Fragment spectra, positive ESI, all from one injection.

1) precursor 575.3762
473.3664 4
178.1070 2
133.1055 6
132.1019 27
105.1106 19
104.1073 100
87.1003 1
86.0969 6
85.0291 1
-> Ion formula probably C28H56NaO10+. This ion alone may not settle the call. Some main peaks are unassigned, so the spectrum may be mixed. RT = 10.7 min

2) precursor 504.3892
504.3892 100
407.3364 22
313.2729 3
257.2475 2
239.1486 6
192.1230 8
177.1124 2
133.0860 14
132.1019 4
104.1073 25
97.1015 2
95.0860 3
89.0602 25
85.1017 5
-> Ion formula probably C27H54NO7+. The call may need more than this one scan. Estimated probability 0.76. RT = 10.7 min

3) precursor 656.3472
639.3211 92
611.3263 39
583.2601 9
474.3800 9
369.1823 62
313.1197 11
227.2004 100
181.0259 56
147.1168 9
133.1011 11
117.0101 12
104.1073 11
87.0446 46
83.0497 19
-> Neutral losses: CH3NO to 611.3263. Low-mass fragments fit 104.1073 C5H14NO+, 87.0446 C4H7O2+, 83.0497 C5H7O+. RT = 10.8 min

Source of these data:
Source given for the study: environmental samples
Acquired on: Q Exactive
Study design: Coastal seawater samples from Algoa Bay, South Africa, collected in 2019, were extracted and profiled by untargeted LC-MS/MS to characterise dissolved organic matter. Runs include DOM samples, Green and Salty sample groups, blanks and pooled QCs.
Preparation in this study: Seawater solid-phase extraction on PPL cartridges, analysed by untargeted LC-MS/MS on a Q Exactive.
Material: coastal sea water DOM
Extract: PPL solid-phase extraction
Dataset: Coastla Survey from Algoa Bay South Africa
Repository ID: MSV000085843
